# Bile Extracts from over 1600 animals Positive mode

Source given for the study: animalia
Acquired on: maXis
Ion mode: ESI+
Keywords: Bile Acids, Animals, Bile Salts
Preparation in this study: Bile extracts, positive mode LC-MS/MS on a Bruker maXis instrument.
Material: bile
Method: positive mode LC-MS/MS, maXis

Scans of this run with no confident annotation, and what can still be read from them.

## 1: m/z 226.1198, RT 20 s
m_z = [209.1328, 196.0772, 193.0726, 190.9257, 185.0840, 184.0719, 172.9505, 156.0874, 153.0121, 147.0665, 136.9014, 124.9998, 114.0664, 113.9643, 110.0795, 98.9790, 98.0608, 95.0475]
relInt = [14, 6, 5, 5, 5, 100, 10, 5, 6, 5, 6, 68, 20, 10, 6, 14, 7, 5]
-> Mass differences fit C3H6 to 184.0719. Formula candidates: C8H21NO4P+ 0.09. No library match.

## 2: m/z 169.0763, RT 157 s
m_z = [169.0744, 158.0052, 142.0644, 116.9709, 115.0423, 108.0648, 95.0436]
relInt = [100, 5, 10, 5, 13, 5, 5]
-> Mass differences fit HCN to 142.0644. Likely formula C11H8N2 ([M+H]+, ion C11H9N2+). (p = 0.82).
Structure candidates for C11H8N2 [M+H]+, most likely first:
Norharman, c1ccc2c(c1)[nH]c1cnccc12 (0.18)
1H-perimidine, C1=Nc2cccc3cccc(c23)N1 (0.05)
9bH-perimidine, C1=CC2=CC=CC3=NC=NC(=C1)C23 (0.04)
something else (0.73)

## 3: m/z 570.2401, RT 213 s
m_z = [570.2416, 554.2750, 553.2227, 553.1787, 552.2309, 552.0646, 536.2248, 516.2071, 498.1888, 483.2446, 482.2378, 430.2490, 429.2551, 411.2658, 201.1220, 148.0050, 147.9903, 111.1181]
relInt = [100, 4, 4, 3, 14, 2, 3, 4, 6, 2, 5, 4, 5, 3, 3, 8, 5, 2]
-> Mass differences fit H2O to 552.2309, 3 H2O to 516.2071. Formula candidates: C30H34F2N3O6+ 0.17; C27H35F3N3O7+ 0.11. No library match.

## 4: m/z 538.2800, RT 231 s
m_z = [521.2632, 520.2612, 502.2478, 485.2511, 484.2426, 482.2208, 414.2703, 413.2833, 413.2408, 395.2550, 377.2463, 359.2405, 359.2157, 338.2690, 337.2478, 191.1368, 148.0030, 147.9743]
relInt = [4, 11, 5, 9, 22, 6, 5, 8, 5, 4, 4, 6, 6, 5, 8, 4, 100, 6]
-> Mass differences fit 3 H2O to 484.2426. Peaks explained: 520.2612 C26H43NNaO6S+, 482.2208 C22H37NNaO7S+, 359.2157 C20H32NaO4+, 338.2690 C20H36NO3+. Likely formula C26H45NO7S ([M+Na]+, ion C26H45NNaO7S+). Class: Steroids and steroid derivatives. (p = 0.98).
Structure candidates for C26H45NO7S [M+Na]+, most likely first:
taurohyocholic acid, CC(CCC(=O)NCCS(=O)(=O)O)C1CCC2C3C(O)C(O)C4CC(O)CCC4(C)C3CCC12C (0.10)
CC(CCC(=O)NCCS(=O)(=O)O)C1CCC2C3(O)CCC4CC(O)CCC4(C)C3CC(O)C12C (0.04)
CC(CCC(=O)NCCS(=O)(=O)O)C1CCC2C3C(O)CC4CC(O)CCC4(C)C3C(O)CC12C (0.03)
CC(CCC(=O)NCCS(=O)(=O)O)C1CCC2C3C(O)CC4CC(O)CCC4(C)C3(O)CCC12C (0.03)
something else (0.80)

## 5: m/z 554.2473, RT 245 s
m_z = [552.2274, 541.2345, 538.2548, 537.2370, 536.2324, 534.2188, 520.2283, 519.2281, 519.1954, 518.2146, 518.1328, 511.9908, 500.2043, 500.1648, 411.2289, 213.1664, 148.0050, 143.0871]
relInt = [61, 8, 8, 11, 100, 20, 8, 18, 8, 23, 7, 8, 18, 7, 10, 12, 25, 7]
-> Mass differences fit H2O to 536.2324. Best ion formula, uncertain: C29H36N3O8+. This scan alone may not settle the call.

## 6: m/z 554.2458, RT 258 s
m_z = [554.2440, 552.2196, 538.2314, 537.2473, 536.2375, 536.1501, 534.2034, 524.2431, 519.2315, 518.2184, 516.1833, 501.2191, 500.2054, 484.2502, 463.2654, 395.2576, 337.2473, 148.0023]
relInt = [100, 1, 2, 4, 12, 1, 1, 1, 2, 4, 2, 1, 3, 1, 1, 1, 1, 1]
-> Mass differences fit 2 H2O to 518.2184. Best ion formula, uncertain: C29H36N3O8+. This scan alone may not settle the call. (p = 0.72)

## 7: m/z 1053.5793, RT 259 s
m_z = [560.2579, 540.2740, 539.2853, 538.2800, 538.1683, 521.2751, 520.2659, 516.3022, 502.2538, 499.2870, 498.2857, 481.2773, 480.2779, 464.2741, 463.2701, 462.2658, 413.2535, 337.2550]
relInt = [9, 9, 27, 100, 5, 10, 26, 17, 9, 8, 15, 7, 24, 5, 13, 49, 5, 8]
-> Ion formula C52H90N2NaO14S2+; adduct and structure open. Much of the strong signal is not assigned to this ion.

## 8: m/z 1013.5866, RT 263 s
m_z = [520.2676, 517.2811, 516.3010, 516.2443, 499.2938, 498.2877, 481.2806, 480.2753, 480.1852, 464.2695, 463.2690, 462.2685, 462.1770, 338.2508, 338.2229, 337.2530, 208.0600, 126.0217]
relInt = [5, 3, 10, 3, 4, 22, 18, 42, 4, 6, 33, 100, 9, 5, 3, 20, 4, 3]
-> Best ion formula, uncertain: C52H89N2O13S2+. Another ion of the same compound would help confirm this. (p = 0.59)

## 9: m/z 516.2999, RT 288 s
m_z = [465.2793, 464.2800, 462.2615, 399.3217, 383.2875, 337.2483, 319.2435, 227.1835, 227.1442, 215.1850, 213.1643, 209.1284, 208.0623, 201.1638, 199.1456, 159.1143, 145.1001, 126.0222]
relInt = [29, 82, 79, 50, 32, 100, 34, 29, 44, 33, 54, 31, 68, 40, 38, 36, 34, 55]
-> Assigned ions: 462.2615 C26H40NO4S+, 337.2483 C24H33O+, 208.0623 C7H14NO4S+, 199.1456 C15H19+, 159.1143 C12H15+, 126.0222 C2H8NO3S+. Likely Taurocholic acid, CC(CCC(=O)NCCS(=O)(=O)O)C1CCC2C3C(O)CC4CC(O)CCC4(C)C3CC(O)C12C or a close isomer (C26H45NO7S, [M+H]+). Class: Steroids and steroid derivatives. (p = 0.80).
Structure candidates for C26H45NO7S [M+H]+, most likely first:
Taurocholic acid, CC(CCC(=O)NCCS(=O)(=O)O)C1CCC2C3C(O)CC4CC(O)CCC4(C)C3CC(O)C12C (0.30)
CC(CCC(=O)NCCS(=O)(=O)O)C1CCC2C3(O)CCC4CC(O)CCC4(C)C3CC(O)C12C (0.04)
CC(CCC(=O)NCCS(=O)(=O)O)C1CCC2C3C(O)CC4CC(O)CCC4(C)C3C(O)CC12C (0.03)
CC(CCC(=O)NCCS(=O)(=O)O)C1CCC2C3CC(O)C4CC(O)CCC4(C)C3CC(O)C12C (0.03)
something else (0.60)

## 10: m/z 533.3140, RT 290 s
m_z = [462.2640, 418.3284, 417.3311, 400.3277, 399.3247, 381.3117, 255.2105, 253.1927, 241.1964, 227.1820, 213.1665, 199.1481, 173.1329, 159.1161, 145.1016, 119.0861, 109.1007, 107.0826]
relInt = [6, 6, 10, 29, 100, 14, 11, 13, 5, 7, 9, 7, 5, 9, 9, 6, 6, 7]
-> Fragment formulas: 399.3247 C24H47O2S+, 253.1927 C19H25+, 159.1161 C12H15+, 145.1016 C11H13+. [M+H]+ of C27H48O8S; a weak lead is CC(CCCC(CO)CO)C1CCC2C3C(O)CC4CC(OS(=O)(=O)O)CCC4(C)C3CC(O)C12C or something close to it. Class: Steroids and steroid derivatives. (p = 0.52).
Structure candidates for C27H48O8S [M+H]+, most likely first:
5b-Cyprinol sulfate, CC(CCCC(CO)COS(=O)(=O)O)C1CCC2C3C(O)CC4CC(O)CCC4(C)C3CC(O)C12C (0.25)
CC(CCCC(CO)CO)C1CCC2C3C(O)CC4CC(OS(=O)(=O)O)CCC4(C)C3CC(O)C12C (0.09)
CC(CO)C(CCC(C)C1CCC2C3C(O)CC4CC(O)CCC4(C)C3CC(O)C12C)OS(=O)(=O)O (in silico) (0.03)
something else (0.63)

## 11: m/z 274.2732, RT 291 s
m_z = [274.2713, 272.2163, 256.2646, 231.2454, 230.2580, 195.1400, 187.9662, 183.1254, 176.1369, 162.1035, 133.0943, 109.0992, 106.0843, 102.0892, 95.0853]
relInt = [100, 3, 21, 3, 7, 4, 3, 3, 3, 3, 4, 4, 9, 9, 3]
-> Main product ions: 256.2646 C16H34NO+, 109.0992 C8H13+, 106.0843 C4H12NO2+, 102.0892 C5H12NO+, 95.0853 C7H11+. Best ion formula, uncertain: C16H36NO2+. (p = 0.90).
Structure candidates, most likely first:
Palmitic acid, CCCCCCCCCCCCCCCC(=O)O as [M+NH4]+ (0.23)
Lauryldiethanolamine, CCCCCCCCCCCCN(CCO)CCO as [M+H]+ (0.14)
something else (0.63)

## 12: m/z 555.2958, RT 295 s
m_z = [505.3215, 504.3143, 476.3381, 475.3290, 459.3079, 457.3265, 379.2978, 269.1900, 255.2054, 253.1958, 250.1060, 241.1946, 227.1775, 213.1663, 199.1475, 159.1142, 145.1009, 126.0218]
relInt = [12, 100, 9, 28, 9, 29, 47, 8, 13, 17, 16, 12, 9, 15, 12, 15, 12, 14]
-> Main product ions: 475.3290 C25H47O8+, 457.3265 C27H46NaO4+, 213.1663 C13H25S+, 199.1475 C15H19+, 145.1009 C11H13+. Likely formula C27H48O8S ([M+Na]+, ion C27H48NaO8S+). Class: Steroids and steroid derivatives. (p = 0.81)

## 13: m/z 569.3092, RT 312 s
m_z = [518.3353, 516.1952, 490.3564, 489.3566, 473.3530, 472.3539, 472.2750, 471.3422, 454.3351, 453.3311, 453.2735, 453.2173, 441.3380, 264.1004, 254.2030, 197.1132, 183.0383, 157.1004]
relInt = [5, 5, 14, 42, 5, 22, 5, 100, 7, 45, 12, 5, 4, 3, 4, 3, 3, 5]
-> Fragment formulas: 489.3566 C28H50NaO5+, 473.3530 C28H50NaO4+, 471.3422 C28H48NaO4+, 453.3311 C25H50NaO3S+, 157.1004 C12H13+. Likely formula C28H50O8S ([M+Na]+, ion C28H50NaO8S+). Class: Steroids and steroid derivatives. (p = 0.89)

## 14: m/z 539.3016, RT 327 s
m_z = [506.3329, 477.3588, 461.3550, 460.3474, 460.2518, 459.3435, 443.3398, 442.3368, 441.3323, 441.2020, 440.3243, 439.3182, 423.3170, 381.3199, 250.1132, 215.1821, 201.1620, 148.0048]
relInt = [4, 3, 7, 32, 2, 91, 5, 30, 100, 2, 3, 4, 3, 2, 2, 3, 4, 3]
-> Mass differences fit SO3 to 459.3435. Assigned ions: 459.3435 C27H48NaO4+, 441.3323 C27H46NaO3+. Likely formula C27H48O7S ([M+Na]+, ion C27H48NaO7S+). Class: Steroids and steroid derivatives. (p = 0.85)

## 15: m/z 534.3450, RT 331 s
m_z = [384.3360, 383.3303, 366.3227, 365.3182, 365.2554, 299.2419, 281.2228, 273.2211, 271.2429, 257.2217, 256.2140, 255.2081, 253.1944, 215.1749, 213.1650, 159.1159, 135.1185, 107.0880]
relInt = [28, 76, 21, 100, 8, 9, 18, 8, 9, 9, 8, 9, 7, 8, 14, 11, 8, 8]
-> Best ion formula, uncertain: C27H52NO7S+. This scan alone may not settle the call. (p = 0.74)
